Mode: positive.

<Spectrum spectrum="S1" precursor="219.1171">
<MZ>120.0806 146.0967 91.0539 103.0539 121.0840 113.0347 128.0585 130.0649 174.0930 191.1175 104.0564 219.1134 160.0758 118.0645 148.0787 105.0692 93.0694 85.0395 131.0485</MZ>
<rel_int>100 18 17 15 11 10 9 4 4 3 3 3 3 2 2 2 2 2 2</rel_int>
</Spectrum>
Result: Ion C12H15N2O2+, likely [M+H]+ of C12H14N2O2; structure open. Eluted at 5.0 min.
Peaks:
- m/z 219.1134 C12H15N2O2+ precursor
- m/z 146.0967 C10H12N+ (C2H3NO2 lost)
- m/z 130.0649 C9H8N+ (C3H7NO2 lost)
- m/z 120.0806 C8H10N+ (C4H5NO2 lost)
- m/z 113.0347 C4H5N2O2+ (C8H10 lost)
- m/z 103.0539 C8H7+ (C4H8N2O2 lost)
- m/z 91.0539 C7H7+ (C5H8N2O2 lost)

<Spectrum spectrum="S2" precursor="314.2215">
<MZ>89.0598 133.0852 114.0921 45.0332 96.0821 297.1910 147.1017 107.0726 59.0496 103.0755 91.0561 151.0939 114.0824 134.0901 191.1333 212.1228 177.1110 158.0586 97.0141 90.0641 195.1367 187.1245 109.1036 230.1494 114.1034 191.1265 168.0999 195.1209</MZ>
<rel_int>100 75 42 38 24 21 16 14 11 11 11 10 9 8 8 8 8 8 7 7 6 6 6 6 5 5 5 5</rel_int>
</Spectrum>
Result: Tentative composition C13H32NO7+. The call may need more than this one scan. Eluted at 5.2 min.
Peaks:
- m/z 297.1910 C13H29O7+ (NH3 lost)
- m/z 195.1367 C12H19O2+ (CH13NO5 lost)
- m/z 147.1017 C7H15O3+ (C6H17NO4 lost)
- m/z 133.0852 C6H13O3+ (C7H19NO4 lost)
- m/z 103.0755 C5H11O2+
- m/z 97.0141 CH5O5+
- m/z 89.0598 C4H9O2+
- m/z 59.0496 C3H7O+
- m/z 45.0332 C2H5O+

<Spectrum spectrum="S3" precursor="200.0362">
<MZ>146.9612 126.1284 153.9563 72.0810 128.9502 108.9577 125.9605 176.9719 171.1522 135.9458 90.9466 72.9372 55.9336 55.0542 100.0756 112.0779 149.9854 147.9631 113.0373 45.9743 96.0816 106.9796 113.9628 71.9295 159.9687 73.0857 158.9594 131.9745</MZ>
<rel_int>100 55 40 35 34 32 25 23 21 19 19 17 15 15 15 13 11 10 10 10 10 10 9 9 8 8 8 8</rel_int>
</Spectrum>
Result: Reads as inorganic or metal-containing ion. Eluted at 5.3 min.

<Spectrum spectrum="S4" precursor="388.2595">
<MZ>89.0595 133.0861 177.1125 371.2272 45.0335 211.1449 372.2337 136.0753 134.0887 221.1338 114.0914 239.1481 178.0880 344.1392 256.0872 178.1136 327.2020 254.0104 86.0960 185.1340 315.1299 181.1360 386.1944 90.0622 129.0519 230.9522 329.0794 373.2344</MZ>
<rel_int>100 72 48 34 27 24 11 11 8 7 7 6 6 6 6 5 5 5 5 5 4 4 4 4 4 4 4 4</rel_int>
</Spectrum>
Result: [M+NH4]+ of C16H34O9, probably Octaethylene glycol, OCCOCCOCCOCCOCCOCCOCCOCCO. Class: Organooxygen compounds. Eluted at 5.6 min.
Peaks:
- m/z 371.2272 C16H35O9+ (NH3 lost)
- m/z 327.2020 C14H31O8+ (piece *OCCOCCOCCOCCOCCOCCOCCO)
- m/z 239.1481 C10H23O6+ (piece *OCCOCCOCCOCCOCCO)
- m/z 177.1125 C8H17O4+ (piece *CCOCCOCCOCCO)
- m/z 133.0861 C6H13O3+ (piece *CCOCCOCCO)
- m/z 89.0595 C4H9O2+ (piece *CCOCCO)
- m/z 45.0335 C2H5O+
Chance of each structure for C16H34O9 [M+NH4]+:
- 88% Octaethylene glycol, OCCOCCOCCOCCOCCOCCOCCOCCO
- 12% something else

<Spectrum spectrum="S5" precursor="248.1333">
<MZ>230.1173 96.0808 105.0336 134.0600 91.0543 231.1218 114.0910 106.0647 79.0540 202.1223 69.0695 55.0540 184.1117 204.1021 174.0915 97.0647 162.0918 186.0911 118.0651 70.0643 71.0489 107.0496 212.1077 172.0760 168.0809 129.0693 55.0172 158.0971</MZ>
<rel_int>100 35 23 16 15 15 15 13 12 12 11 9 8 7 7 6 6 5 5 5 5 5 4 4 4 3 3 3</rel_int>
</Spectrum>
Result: Ion C14H18NO3+, likely [M+H]+ of C14H17NO3; structure open. Eluted at 5.7 min.
Peaks:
- m/z 230.1173 C14H16NO2+ (H2O lost)
- m/z 212.1077 C14H14NO+ (2 H2O lost)
- m/z 204.1021 C12H14NO2+ (C2H4O lost)
- m/z 202.1223 C13H16NO+ (CH2O2 lost)
- m/z 186.0911 C12H12NO+ (C2H6O2 lost)
- m/z 184.1117 C13H14N+ (CH2O2 + H2O lost)
- m/z 174.0915 C11H12NO+ (C3H6O2 lost)
- m/z 162.0918 C10H12NO+ (C4H6O2 lost)
- m/z 134.0600 C8H8NO+ (C6H10O2 lost)
- m/z 118.0651 C8H8N+ (C6H10O3 lost)
- m/z 114.0910 C6H12NO+ (C8H6O2 lost)
- m/z 107.0496 C7H7O+ (C7H11NO2 lost)
- m/z 106.0647 C7H8N+ (C7H10O3 lost)
- m/z 105.0336 C7H5O+ (C7H13NO2 lost)
- m/z 97.0647 C6H9O+ (C8H9NO2 lost)
- m/z 96.0808 C6H10N+ (C8H8O3 lost)
- m/z 91.0543 C7H7+ (C7H11NO3 lost)
- m/z 79.0540 C6H7+ (C8H11NO3 lost)
- m/z 71.0489 C4H7O+ (C10H11NO2 lost)
- m/z 70.0643 C4H8N+ (C10H10O3 lost)
- m/z 69.0695 C5H9+ (C9H9NO3 lost)
- m/z 55.0540 C4H7+ (C10H11NO3 lost)

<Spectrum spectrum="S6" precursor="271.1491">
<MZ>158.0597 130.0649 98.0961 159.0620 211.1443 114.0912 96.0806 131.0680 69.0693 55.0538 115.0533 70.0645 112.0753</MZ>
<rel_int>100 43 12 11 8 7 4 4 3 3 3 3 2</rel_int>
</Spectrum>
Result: Tentative composition C16H19N2O2+. Eluted at 6.0 min.
Peaks:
- m/z 158.0597 C10H8NO+ (C6H11NO lost)
- m/z 130.0649 C9H8N+ (C7H11NO2 lost)
- m/z 114.0912 C6H12NO+ (C10H7NO lost)
- m/z 98.0961 C6H12N+ (C10H7NO2 lost)
- m/z 96.0806 C6H10N+ (C10H9NO2 lost)

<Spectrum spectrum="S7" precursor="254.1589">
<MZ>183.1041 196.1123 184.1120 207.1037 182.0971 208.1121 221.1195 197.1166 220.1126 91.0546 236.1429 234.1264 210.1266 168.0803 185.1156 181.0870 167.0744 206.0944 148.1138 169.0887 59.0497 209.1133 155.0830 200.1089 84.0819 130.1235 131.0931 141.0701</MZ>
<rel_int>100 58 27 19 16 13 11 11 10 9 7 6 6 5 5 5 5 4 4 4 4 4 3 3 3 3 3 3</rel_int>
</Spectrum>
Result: Ion C17H20NO+, likely [M+H]+ of C17H19NO; structure open. Eluted at 6.1 min.
Peaks:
- m/z 236.1429 C17H18N+ (H2O lost)
- m/z 221.1195 C16H15N+•
- m/z 220.1126 C16H14N+ (CH6O lost)
- m/z 210.1266 C15H16N+ (C2H4O lost)
- m/z 208.1121 C15H14N+ (C2H6O lost)
- m/z 207.1037 C15H13N+•
- m/z 196.1123 C14H14N+ (C3H6O lost)
- m/z 184.1120 C13H14N+ (C4H6O lost)
- m/z 183.1041 C13H13N+•
- m/z 182.0971 C13H12N+ (C4H8O lost)
- m/z 168.0803 C12H10N+ (C5H10O lost)
- m/z 91.0546 C7H7+ (C10H13NO lost)

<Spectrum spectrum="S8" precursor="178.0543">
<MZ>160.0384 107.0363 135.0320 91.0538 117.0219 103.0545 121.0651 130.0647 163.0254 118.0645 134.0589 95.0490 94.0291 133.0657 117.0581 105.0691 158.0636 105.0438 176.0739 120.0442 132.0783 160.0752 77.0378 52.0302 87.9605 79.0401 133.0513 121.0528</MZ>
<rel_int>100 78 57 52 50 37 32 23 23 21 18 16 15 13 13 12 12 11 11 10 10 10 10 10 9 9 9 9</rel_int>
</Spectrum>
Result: Ion C9H8NO3+, likely [M+H]+ of C9H7NO3; structure open. Eluted at 6.1 min.
Peaks:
- m/z 163.0254 C8H5NO3+•
- m/z 160.0384 C9H6NO2+ (H2O lost)
- m/z 135.0320 C7H5NO2+•
- m/z 134.0589 C8H8NO+ (CO2 lost)
- m/z 120.0442 C7H6NO+ (C2H2O2 lost)
- m/z 117.0581 C8H7N+•
- m/z 107.0363 C6H5NO+•
- m/z 103.0545 C8H7+ (CHNO3 lost)
- m/z 95.0490 C6H7O+ (C3HNO2 lost)
- m/z 94.0291 C5H4NO+ (C4H4O2 lost)
- m/z 91.0538 C7H7+ (C2HNO3 lost)
- m/z 77.0378 C6H5+ (C3H3NO3 lost)

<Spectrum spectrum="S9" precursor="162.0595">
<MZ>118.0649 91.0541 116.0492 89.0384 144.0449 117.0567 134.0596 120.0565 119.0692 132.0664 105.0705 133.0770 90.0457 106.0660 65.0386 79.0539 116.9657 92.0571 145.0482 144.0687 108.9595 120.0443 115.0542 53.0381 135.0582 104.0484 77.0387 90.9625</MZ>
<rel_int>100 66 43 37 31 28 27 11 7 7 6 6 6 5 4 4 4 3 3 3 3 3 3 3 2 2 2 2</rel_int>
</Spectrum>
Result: Tentative composition C6H12NO2S+. The call may need more than this one scan. Much of the strong signal is not assigned to this ion. Eluted at 6.3 min.

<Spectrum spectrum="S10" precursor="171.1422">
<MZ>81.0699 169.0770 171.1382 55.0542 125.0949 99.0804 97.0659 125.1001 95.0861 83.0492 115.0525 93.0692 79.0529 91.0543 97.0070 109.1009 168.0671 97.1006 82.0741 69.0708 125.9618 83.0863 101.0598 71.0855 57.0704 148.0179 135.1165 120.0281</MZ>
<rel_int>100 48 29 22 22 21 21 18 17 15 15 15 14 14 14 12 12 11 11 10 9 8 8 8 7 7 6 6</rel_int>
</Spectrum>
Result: Ion C10H19O2+, likely [M+H]+ of C10H18O2; structure open. Eluted at 6.5 min.
Peaks:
- m/z 171.1382 C10H19O2+ precursor
- m/z 135.1165 C10H15+ (2 H2O lost)
- m/z 125.0949 C8H13O+ (C2H6O lost)
- m/z 109.1009 C8H13+ (C2H6O2 lost)
- m/z 101.0598 C5H9O2+ (C5H10 lost)
- m/z 99.0804 C6H11O+ (C4H8O lost)
- m/z 97.1006 C7H13+ (C3H6O2 lost)
- m/z 97.0659 C6H9O+ (C4H10O lost)
- m/z 95.0861 C7H11+ (C3H8O2 lost)
- m/z 93.0692 C7H9+ (C3H10O2 lost)
- m/z 91.0543 C7H7+ (C3H12O2 lost)
- m/z 83.0863 C6H11+ (C4H8O2 lost)
- m/z 83.0492 C5H7O+ (C5H12O lost)
- m/z 81.0699 C6H9+ (C4H10O2 lost)
- m/z 71.0855 C5H11+ (C5H8O2 lost)
- m/z 69.0708 C5H9+ (C5H10O2 lost)
- m/z 57.0704 C4H9+ (C6H10O2 lost)
- m/z 55.0542 C4H7+ (C6H12O2 lost)

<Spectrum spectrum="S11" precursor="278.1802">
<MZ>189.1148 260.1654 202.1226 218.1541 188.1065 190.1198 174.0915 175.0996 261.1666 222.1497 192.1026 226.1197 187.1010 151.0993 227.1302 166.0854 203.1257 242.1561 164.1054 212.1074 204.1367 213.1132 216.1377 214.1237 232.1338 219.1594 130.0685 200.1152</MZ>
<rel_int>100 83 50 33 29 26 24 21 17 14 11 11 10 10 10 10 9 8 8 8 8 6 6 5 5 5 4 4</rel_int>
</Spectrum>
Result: Tentative composition C16H24NO3+. Eluted at 6.5 min.
Peaks:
- m/z 260.1654 C16H22NO2+ (H2O lost)
- m/z 232.1338 C14H18NO2+ (C2H6O lost)
- m/z 222.1497 C13H20NO2+ (C3H4O lost)
- m/z 218.1541 C14H20NO+ (C2H4O2 lost)
- m/z 216.1377 C14H18NO+ (C2H6O2 lost)
- m/z 214.1237 C14H16NO+ (C2H8O2 lost)
- m/z 212.1074 C14H14NO+ (C2H10O2 lost)
- m/z 202.1226 C13H16NO+ (C3H8O2 lost)
- m/z 192.1026 C11H14NO2+ (C5H10O lost)
- m/z 189.1148 C12H15NO+•
- m/z 188.1065 C12H14NO+ (C4H10O2 lost)
- m/z 175.0996 C11H13NO+•
- m/z 174.0915 C11H12NO+ (C5H12O2 lost)
- m/z 166.0854 C9H12NO2+ (C7H12O lost)

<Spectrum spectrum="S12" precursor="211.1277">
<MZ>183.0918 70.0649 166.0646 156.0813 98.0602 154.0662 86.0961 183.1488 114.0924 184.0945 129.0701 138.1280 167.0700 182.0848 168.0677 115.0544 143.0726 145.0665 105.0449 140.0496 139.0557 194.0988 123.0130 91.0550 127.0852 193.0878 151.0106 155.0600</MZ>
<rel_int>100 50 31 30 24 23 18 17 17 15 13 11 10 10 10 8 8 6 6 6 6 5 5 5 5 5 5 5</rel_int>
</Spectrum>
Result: Ion C14H15N2+, likely [M+H]+ of C14H14N2; structure open. Eluted at 6.7 min.
Peaks:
- m/z 183.0918 C12H11N2+ (C2H4 lost)
- m/z 182.0848 C12H10N2+•
- m/z 166.0646 C12H8N+ (C2H7N lost)
- m/z 156.0813 C11H10N+ (C3H5N lost)
- m/z 155.0600 C10H7N2+ (C4H8 lost)
- m/z 154.0662 C11H8N+ (C3H7N lost)
- m/z 140.0496 C10H6N+ (C4H9N lost)
- m/z 129.0701 C10H9+ (C4H6N2 lost)
- m/z 115.0544 C9H7+ (C5H8N2 lost)
- m/z 105.0449 C6H5N2+ (C8H10 lost)
- m/z 91.0550 C7H7+ (C7H8N2 lost)
- m/z 70.0649 C4H8N+ (C10H7N lost)

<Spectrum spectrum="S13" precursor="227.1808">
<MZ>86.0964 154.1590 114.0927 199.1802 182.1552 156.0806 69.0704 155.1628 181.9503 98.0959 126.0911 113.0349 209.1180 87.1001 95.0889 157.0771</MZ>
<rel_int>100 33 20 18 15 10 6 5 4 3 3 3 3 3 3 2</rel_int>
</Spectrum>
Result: Ion C12H23N2O2+, likely [M+H]+ of C12H22N2O2; structure open. Class: Carboxylic acids and derivatives. Eluted at 6.8 min.
Peaks:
- m/z 199.1802 C11H23N2O+ (CO lost)
- m/z 182.1552 C11H20NO+ (CH3NO lost)
- m/z 154.1590 C10H20N+ (C2H3NO2 lost)
- m/z 86.0964 C5H12N+ (C7H11NO2 lost)
- m/z 69.0704 C5H9+ (C7H14N2O2 lost)

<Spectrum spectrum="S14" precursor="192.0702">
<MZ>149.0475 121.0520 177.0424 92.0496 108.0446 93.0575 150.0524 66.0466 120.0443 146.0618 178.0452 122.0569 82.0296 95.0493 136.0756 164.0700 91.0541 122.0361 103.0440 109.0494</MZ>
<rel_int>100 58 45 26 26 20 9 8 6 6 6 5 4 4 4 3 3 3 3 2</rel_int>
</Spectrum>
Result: Ion C10H10NO3+, likely [M+H]+ of C10H9NO3; structure open. Eluted at 6.8 min.
Peaks:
- m/z 177.0424 C9H7NO3+•
- m/z 149.0475 C8H7NO2+•
- m/z 121.0520 C7H7NO+•
- m/z 120.0443 C7H6NO+ (C3H4O2 lost)
- m/z 108.0446 C6H6NO+ (C4H4O2 lost)
- m/z 93.0575 C6H7N+•
- m/z 92.0496 C6H6N+ (C4H4O3 lost)
- m/z 82.0296 C4H4NO+ (C6H6O2 lost)

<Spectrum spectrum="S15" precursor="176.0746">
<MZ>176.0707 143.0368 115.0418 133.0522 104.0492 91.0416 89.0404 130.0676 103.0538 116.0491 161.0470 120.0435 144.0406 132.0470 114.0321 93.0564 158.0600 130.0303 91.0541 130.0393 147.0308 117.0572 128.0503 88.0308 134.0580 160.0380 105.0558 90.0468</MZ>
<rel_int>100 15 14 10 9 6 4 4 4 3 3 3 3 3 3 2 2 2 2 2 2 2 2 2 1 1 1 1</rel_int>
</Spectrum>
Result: Ion C10H10NO2+, likely [M+H]+ of C10H9NO2; structure open. Eluted at 6.9 min.
Peaks:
- m/z 176.0707 C10H10NO2+ precursor
- m/z 161.0470 C9H7NO2+•
- m/z 158.0600 C10H8NO+ (H2O lost)
- m/z 147.0308 C8H5NO2+•
- m/z 143.0368 C9H5NO+•
- m/z 133.0522 C8H7NO+•
- m/z 128.0503 C9H6N+ (CH4O2 lost)
- m/z 120.0435 C7H6NO+ (C3H4O lost)
- m/z 117.0572 C8H7N+•
- m/z 116.0491 C8H6N+ (C2H4O2 lost)
- m/z 115.0418 C8H5N+•
- m/z 104.0492 C7H6N+ (C3H4O2 lost)
- m/z 103.0538 C8H7+ (C2H3NO2 lost)
- m/z 93.0564 C6H7N+•
- m/z 91.0541 C7H7+ (C3H3NO2 lost)
- m/z 91.0416 C6H5N+•
- m/z 88.0308 C7H4+•

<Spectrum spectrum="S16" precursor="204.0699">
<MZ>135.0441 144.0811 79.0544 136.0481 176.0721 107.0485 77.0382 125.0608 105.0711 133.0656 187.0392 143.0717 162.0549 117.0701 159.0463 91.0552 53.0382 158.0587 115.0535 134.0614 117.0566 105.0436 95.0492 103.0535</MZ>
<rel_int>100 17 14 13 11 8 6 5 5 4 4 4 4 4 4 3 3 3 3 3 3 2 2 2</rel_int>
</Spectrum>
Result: Ion C11H10NO3+, likely [M+H]+ of C11H9NO3; structure open. Eluted at 6.9 min.
Peaks:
- m/z 187.0392 C11H7O3+ (NH3 lost)
- m/z 135.0441 C8H7O2+ (C3H3NO lost)
- m/z 133.0656 C9H9O+ (C2HNO2 lost)
- m/z 107.0485 C7H7O+ (C4H3NO2 lost)
- m/z 79.0544 C6H7+ (C5H3NO3 lost)
- m/z 77.0382 C6H5+ (C5H5NO3 lost)

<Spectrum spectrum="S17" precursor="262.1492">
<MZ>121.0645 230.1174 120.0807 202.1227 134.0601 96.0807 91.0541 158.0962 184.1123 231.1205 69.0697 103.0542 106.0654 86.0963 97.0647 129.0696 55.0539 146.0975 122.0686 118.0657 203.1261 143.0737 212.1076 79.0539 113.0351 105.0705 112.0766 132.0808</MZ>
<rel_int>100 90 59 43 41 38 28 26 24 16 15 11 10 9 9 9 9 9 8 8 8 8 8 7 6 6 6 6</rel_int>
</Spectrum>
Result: Tentative composition C15H20NO3+. Eluted at 7.0 min.
Peaks:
- m/z 230.1174 C14H16NO2+ (CH4O lost)
- m/z 212.1076 C14H14NO+ (CH6O2 lost)
- m/z 202.1227 C13H16NO+ (C2H4O2 lost)
- m/z 184.1123 C13H14N+ (C2H6O3 lost)
- m/z 158.0962 C11H12N+ (C4H8O3 lost)
- m/z 146.0975 C10H12N+ (C5H8O3 lost)
- m/z 134.0601 C8H8NO+ (C7H12O2 lost)
- m/z 132.0808 C9H10N+ (C6H10O3 lost)
- m/z 129.0696 C10H9+ (C5H11NO3 lost)
- m/z 121.0645 C8H9O+ (C7H11NO2 lost)
- m/z 120.0807 C8H10N+ (C7H10O3 lost)
- m/z 118.0657 C8H8N+ (C7H12O3 lost)
- m/z 112.0766 C6H10NO+ (C9H10O2 lost)
- m/z 106.0654 C7H8N+ (C8H12O3 lost)
- m/z 105.0705 C8H9+ (C7H11NO3 lost)
- m/z 103.0542 C8H7+ (C7H13NO3 lost)
- m/z 97.0647 C6H9O+ (C9H11NO2 lost)
- m/z 96.0807 C6H10N+ (C9H10O3 lost)
- m/z 91.0541 C7H7+ (C8H13NO3 lost)
- m/z 86.0963 C5H12N+ (C10H8O3 lost)
- m/z 79.0539 C6H7+ (C9H13NO3 lost)
- m/z 69.0697 C5H9+ (C10H11NO3 lost)
- m/z 55.0539 C4H7+

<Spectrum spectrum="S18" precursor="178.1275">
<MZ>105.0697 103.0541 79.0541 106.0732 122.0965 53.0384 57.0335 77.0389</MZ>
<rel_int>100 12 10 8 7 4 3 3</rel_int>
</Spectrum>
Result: Tentative composition C11H16NO+. Eluted at 7.0 min.
Peaks:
- m/z 122.0965 C8H12N+ (C3H4O lost)
- m/z 105.0697 C8H9+ (C3H7NO lost)
- m/z 103.0541 C8H7+ (C3H9NO lost)
- m/z 79.0541 C6H7+ (C5H9NO lost)

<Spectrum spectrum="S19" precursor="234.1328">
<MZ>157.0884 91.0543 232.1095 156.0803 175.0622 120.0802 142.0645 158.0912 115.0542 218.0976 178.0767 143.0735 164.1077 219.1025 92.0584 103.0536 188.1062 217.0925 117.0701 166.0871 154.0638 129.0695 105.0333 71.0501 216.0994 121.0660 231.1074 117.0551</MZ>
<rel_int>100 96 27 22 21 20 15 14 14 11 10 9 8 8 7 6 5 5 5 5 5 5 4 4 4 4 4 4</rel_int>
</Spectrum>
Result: Ion C17H16N+, likely [M+H]+ of C17H15N; structure open. Eluted at 7.0 min.
Peaks:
- m/z 218.0976 C16H12N+ (CH4 lost)
- m/z 157.0884 C11H11N+•
- m/z 156.0803 C11H10N+ (C6H6 lost)
- m/z 142.0645 C10H8N+ (C7H8 lost)
- m/z 129.0695 C10H9+ (C7H7N lost)
- m/z 120.0802 C8H10N+ (C9H6 lost)
- m/z 117.0701 C9H9+ (C8H7N lost)
- m/z 115.0542 C9H7+ (C8H9N lost)
- m/z 103.0536 C8H7+ (C9H9N lost)
- m/z 91.0543 C7H7+ (C10H9N lost)

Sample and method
Sample origin: Salinispora arenicola
Acquired on: QToF Bruker Impact 2
Material: culture extract
Extract: ethyl acetate
Strain: SH-78
Setting: solid culture
Medium: A1 solid agar medium
Time: 14 days
Study: Salinispora Arenicola Culture Solide 14 jours Acetate
MassIVE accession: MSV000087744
